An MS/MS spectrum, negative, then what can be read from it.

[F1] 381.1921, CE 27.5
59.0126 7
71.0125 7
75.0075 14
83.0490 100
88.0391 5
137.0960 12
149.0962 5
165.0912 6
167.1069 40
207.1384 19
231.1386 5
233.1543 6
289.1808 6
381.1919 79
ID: Best ion formula, uncertain: C20H29O7-.
